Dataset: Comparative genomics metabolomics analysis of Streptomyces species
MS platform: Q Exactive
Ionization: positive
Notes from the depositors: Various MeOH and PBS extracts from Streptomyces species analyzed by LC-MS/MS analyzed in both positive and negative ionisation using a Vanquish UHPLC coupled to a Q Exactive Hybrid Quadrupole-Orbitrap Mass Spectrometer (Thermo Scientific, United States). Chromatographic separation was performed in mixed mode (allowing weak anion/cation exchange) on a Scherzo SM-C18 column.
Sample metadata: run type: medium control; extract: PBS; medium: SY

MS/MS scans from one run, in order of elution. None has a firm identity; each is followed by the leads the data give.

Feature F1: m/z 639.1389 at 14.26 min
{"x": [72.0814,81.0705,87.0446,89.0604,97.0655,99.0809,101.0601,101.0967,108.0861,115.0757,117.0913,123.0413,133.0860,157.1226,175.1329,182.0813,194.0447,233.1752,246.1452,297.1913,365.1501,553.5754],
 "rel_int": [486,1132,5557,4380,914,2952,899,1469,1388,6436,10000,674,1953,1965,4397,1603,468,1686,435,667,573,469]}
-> Small ions: 157.1226 C9H17O2+, 133.0860 C6H13O3+, 117.0913 C6H13O2+, 115.0757 C6H11O2+, 101.0967 C6H13O+, 101.0601 C5H9O2+, 99.0809 C6H11O+, 97.0655 C6H9O+, 89.0604 C4H9O2+, 87.0446 C4H7O2+, 81.0705 C6H9+.

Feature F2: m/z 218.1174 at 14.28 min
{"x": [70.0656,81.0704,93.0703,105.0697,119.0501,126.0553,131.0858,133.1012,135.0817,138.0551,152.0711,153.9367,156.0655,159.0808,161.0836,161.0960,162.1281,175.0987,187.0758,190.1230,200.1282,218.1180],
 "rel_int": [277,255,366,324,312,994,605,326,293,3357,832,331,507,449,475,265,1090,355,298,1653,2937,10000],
 "label": ["C4H8N+ (loss of C9H8O2)","C6H9+ (loss of C7H7NO2)","C7H9+ (loss of C6H7NO2)","C8H9+ (loss of C5H7NO2)","C8H7O+ (loss of C5H9NO)","C6H8NO2+ (loss of C7H8)","C10H11+ (loss of C3H5NO2)","C10H13+ (loss of C3H3NO2)","","C7H8NO2+ (loss of C6H8)","C8H10NO2+ (loss of C5H6)","","","C11H11O+ (loss of C2H5NO)","C10H11NO+•","C11H13O+ (loss of C2H3NO)","C11H16N+ (loss of C2O2)","C11H13NO+•","C12H11O2+ (loss of CH5N)","C12H16NO+ (loss of CO)","","C13H16NO2+ precursor"]}
-> Best ion formula, uncertain: C13H16NO2+.

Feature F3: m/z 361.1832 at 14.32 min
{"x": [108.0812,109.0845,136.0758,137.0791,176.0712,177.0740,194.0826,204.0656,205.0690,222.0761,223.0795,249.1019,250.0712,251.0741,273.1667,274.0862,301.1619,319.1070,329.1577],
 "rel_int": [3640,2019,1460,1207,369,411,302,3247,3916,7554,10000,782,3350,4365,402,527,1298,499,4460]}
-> Neutral losses: CH4O to 329.1577, C2H4O2 to 301.1619. Small ions: 136.0758 C8H10NO+, 108.0812 C7H10N+.

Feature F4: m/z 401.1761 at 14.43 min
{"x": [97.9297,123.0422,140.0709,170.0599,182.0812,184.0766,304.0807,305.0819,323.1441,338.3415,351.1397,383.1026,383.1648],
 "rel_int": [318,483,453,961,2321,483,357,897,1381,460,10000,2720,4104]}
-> Not annotated.

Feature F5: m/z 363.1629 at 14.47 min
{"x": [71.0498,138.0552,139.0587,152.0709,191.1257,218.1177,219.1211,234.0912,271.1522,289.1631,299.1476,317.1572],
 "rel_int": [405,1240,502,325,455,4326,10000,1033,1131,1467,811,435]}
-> Neutral losses: C2H2O3 to 289.1631. Small ions: 138.0552 C7H8NO2+.

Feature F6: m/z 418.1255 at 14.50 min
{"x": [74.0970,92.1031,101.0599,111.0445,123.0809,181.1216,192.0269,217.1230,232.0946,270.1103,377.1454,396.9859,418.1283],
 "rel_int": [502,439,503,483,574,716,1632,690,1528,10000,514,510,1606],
 "label": ["C4H12N+","","C5H9O2+","C6H7O2+","C8H11O+","","C4H11KNO5+","C14H17O2+","C8H19KNO4+ (loss of C11H6O3)","C11H21KNO4+ (loss of C8H4O3)","","","C19H25KNO7+ precursor"]}
-> Best ion formula, uncertain: C19H25KNO7+. Another ion of the same compound would help confirm this.

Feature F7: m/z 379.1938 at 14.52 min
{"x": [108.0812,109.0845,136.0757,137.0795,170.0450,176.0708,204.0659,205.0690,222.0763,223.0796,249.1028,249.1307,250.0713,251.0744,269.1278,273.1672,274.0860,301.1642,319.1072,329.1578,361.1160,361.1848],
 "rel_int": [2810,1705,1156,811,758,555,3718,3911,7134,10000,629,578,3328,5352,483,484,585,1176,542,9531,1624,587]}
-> Small ions: 136.0757 C8H10NO+, 108.0812 C7H10N+.

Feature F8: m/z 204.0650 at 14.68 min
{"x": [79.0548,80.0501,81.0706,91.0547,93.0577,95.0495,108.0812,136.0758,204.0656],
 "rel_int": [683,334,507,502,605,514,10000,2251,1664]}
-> Best ion formula, uncertain: C11H10NO3+. Possibly formed in the source.

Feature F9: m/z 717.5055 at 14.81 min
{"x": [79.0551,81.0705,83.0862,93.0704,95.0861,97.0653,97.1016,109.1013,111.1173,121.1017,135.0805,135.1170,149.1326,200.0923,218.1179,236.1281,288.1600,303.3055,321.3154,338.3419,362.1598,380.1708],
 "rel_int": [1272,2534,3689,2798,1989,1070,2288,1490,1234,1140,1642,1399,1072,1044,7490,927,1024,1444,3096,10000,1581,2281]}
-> Small ions: 149.1326 C11H17+, 135.1170 C10H15+, 135.0805 C9H11O+, 121.1017 C9H13+, 111.1173 C8H15+, 109.1013 C8H13+, 97.1016 C7H13+, 97.0653 C6H9O+, 95.0861 C7H11+, 93.0704 C7H9+, 83.0862 C6H11+, 81.0705 C6H9+. Candidate ion formulas, none certain: C41H69N2O8+ (96% of fragment height).

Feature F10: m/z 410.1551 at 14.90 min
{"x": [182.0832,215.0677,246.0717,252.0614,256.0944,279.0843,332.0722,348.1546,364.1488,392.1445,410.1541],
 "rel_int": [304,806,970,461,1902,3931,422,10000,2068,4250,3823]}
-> Neutral losses: H2O to 392.1445. Candidate ion formulas, none certain: C14H30NNaO9P+ (89% of fragment height). If right, neutral C14H30NO9P, [M+Na]+. Under C14H30NNaO9P+: peaks explained: 392.1445 C14H28NNaO8P+, 364.1488 C13H28NNaO7P+, 348.1546 C13H28NNaO6P+, 252.0614 C6H16NNaO6P+.

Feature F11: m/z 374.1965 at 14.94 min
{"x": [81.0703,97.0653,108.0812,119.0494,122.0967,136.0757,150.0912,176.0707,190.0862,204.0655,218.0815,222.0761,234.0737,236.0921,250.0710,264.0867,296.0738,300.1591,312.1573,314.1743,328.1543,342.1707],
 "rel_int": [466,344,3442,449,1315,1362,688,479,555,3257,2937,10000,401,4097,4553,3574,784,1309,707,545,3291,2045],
 "label": ["C6H9+","","C7H10N+","C8H7O+","C8H12N+","C8H10NO+","C9H12NO+","C10H10NO2+ (loss of C11H18O3)","C11H12NO2+ (loss of C10H16O3)","C11H10NO3+ (loss of C10H18O2)","C12H12NO3+ (loss of C9H16O2)","C11H12NO4+ (loss of C10H16O)","","C12H14NO4+ (loss of C9H14O)","C12H12NO5+ (loss of C9H16)","C13H14NO5+ (loss of C8H14)","","C18H22NO3+ (loss of C3H6O2)","","","C19H22NO4+ (loss of C2H6O)","C20H24NO4+ (loss of CH4O)"]}
-> Likely formula C21H27NO5 ([M+H]+, ion C21H28NO5+).

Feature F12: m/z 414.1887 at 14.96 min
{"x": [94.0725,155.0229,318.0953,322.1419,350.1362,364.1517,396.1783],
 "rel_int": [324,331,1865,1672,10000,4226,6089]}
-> Neutral losses: H2O to 396.1783. Candidate ion formulas, none certain: C21H29NNaO6+ (90% of fragment height); C16H33NO9P+ (90% of fragment height). If right, neutral C21H29NO6, [M+Na]+. Under C21H29NNaO6+: fragments: 396.1783 C21H27NNaO5+, 322.1419 C18H21NNaO3+, 318.0953 C14H17NNaO6+.

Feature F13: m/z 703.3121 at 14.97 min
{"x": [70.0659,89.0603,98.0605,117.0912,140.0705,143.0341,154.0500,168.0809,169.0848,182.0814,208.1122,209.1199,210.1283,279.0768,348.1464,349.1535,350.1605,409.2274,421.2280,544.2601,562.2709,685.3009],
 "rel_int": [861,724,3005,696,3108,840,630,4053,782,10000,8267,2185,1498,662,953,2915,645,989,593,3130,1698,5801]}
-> Small ions: 154.0500 C7H8NO3+, 143.0341 C6H7O4+, 140.0705 C7H10NO2+, 117.0912 C6H13O2+, 98.0605 C5H8NO+, 89.0603 C4H9O2+, 70.0659 C4H8N+. Candidate ion formulas, none certain: C41H43N4O7+ (100% of fragment height).

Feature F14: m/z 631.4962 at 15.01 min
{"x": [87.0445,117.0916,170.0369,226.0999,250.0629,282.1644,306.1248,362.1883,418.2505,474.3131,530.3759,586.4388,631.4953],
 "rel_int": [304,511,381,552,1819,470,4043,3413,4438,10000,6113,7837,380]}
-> Neutral losses: C2H7N to 586.4388. Small ions: 117.0916 C6H13O2+. Candidate ion formulas, none certain: C38H68N2O3P+ (86% of fragment height).

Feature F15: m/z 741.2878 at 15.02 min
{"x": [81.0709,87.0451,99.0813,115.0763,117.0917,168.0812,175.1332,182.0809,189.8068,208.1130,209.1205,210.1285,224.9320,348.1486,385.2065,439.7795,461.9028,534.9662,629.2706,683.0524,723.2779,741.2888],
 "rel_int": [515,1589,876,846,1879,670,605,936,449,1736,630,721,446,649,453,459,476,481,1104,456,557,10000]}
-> Neutral losses: H2O to 723.2779. Small ions: 117.0917 C6H13O2+.

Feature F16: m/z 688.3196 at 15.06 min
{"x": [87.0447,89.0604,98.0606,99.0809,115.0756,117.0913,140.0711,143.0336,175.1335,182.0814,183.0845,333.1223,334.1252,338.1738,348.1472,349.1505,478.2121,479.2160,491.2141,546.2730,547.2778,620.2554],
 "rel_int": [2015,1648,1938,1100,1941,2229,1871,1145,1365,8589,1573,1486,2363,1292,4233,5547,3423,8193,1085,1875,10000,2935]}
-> Small ions: 140.0711 C7H10NO2+, 117.0913 C6H13O2+, 115.0756 C6H11O2+, 99.0809 C6H11O+, 98.0606 C5H8NO+, 89.0604 C4H9O2+, 87.0447 C4H7O2+.

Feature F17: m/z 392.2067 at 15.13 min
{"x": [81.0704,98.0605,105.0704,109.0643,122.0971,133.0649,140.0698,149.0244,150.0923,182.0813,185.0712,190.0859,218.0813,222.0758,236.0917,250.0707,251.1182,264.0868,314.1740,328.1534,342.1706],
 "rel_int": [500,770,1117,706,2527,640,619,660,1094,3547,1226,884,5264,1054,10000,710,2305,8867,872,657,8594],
 "label": ["C6H9+","C5H8NO+","C8H9+","C7H9O+","C8H12N+","C9H9O+","","C8H5O3+","C9H12NO+","C9H12NO3+","","C11H12NO2+","C12H12NO3+ (loss of C9H18O3)","C11H12NO4+ (loss of C10H18O2)","C12H14NO4+ (loss of C9H16O2)","C12H12NO5+ (loss of C9H18O)","","C13H14NO5+ (loss of C8H16O)","","","C20H24NO4+ (loss of CH6O2)"]}
-> Best ion formula, uncertain: C21H30NO6+.
Possible structures for C21H29NO6 [M+H]+ (probability): COc1ccc2c(c1)N(C(=O)OC(C)(C)C)C(=O)C(C(=O)OC(C)(C)C)CC2 0.19 | something else 0.81

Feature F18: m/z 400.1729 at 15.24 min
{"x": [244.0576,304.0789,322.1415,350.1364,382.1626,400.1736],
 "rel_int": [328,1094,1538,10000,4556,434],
 "label": ["","C13H15NNaO6+ (loss of C7H12)","C18H21NNaO3+ (loss of C2H6O3)","","C20H25NNaO5+ (loss of H2O)","C20H27NNaO6+ precursor"]}
-> Best ion formula, uncertain: C20H27NNaO6+. Another ion of the same compound would help confirm this.

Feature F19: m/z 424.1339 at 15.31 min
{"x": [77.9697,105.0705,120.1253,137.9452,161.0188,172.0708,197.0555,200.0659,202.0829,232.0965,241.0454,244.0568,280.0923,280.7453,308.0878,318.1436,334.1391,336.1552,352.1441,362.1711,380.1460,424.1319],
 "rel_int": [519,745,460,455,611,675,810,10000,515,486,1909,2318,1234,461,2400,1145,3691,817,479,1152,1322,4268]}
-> Neutral losses: CO2 to 380.1460. Small ions: 105.0705 C8H9+.

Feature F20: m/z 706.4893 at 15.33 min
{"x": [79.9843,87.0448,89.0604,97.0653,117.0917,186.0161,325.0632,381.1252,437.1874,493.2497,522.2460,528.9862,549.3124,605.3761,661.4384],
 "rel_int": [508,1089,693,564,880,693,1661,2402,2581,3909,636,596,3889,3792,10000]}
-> Small ions: 117.0917 C6H13O2+, 97.0653 C6H9O+, 89.0604 C4H9O2+, 87.0448 C4H7O2+.

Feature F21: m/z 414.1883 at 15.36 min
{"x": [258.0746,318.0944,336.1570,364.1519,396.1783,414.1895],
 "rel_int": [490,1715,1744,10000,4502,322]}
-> Neutral losses: H2O to 396.1783. Candidate ion formulas, none certain: C21H29NNaO6+ (67% of fragment height); C16H33NO9P+ (67% of fragment height). If right, neutral C21H29NO6, [M+Na]+. Under C21H29NNaO6+: fragment formulas: 396.1783 C21H27NNaO5+, 336.1570 C19H23NNaO3+, 318.0944 C14H17NNaO6+, 258.0746 C12H13NNaO4+.

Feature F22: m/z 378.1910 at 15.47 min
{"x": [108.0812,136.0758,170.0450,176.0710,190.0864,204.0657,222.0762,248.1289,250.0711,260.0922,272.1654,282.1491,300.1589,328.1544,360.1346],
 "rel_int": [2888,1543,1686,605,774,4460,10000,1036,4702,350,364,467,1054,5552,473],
 "label": ["C7H10N+","C8H10NO+","C7H8NO4+","C10H10NO2+","C11H12NO2+ (loss of C9H16O4)","C11H10NO3+ (loss of C9H18O3)","C11H12NO4+ (loss of C9H16O2)","C14H18NO3+ (loss of C6H10O3)","C12H12NO5+ (loss of C8H16O)","","","C18H20NO2+ (loss of C2H8O4)","C18H22NO3+ (loss of C2H6O3)","C19H22NO4+ (loss of CH6O2)",""]}
-> Likely formula C20H27NO6 ([M+H]+, ion C20H28NO6+).
